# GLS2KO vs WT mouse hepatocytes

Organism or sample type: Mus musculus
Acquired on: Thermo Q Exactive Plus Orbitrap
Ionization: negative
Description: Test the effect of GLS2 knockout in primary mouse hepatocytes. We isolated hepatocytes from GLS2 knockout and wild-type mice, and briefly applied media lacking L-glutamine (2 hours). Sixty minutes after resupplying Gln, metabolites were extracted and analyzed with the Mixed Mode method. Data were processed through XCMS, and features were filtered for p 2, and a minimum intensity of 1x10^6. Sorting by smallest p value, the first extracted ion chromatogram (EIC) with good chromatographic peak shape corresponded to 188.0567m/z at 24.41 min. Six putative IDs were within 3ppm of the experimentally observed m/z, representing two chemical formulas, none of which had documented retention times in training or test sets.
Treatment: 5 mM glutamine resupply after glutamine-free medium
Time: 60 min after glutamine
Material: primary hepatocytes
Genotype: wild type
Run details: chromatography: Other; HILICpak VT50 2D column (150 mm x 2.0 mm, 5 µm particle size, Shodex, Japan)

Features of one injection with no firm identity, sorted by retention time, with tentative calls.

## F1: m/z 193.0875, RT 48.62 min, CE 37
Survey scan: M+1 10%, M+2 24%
[193.0875, 100] (C11H13O3- (precursor)); [177.0561, 2] (C10H9O3- loss of CH4); [178.0637, 1] (C10H10O3-•)
Interpretation: C11H13O3-; most likely C11H14O3 as [M-H]-. No structure assigned. Confidence 0.90.

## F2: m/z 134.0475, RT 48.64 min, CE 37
[134.0477, 100] (C5H4N5- (precursor)); [107.0367, 33] (C4H3N4- loss of HCN); [92.0256, 12] (C4H2N3- loss of CH2N2); [71.9086, 8]; [96.9346, 4]; [71.0930, 3]; [55.9128, 3]
Interpretation: [M-H]- of C5H5N5; best candidate, uncertain: Adenine, Nc1nc[nH]c2ncnc1-2. Confidence 0.66.
Ranked candidates for C5H5N5 [M-H]-: Adenine, Nc1nc[nH]c2ncnc1-2 (66%); 1H-Pyrazolo[3,4-d]pyrimidin-4-amine, Nc1ncnc2[nH]ncc12 (4%); none of these (30%)

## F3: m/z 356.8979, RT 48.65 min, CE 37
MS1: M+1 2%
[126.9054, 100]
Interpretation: Likely inorganic or metal-containing ion. Confidence 0.65.

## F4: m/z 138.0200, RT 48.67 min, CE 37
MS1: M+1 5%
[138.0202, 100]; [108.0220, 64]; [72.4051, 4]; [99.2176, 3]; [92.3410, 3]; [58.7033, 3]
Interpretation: Ion formula C6H4NO3-; adduct and structure open. A better scan would help confirm this.

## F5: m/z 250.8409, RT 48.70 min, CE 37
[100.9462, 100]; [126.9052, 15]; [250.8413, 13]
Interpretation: Likely inorganic or metal-containing ion. Confidence 0.65.

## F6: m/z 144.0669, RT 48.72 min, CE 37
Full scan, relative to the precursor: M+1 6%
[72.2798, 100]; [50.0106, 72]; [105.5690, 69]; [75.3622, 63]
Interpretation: Ion formula C6H10NO3-; adduct and structure open. A better scan would help confirm this. Some main peaks are unassigned, so the spectrum may be mixed.

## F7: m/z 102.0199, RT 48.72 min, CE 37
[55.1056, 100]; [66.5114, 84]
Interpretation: Best ion formula, uncertain: C3H4NO3-. A better scan would help confirm this. The spectrum may be mixed.

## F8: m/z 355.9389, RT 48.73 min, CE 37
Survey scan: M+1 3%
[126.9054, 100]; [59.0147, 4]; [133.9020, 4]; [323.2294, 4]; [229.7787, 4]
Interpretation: Likely inorganic or metal-containing ion. Confidence 0.65.
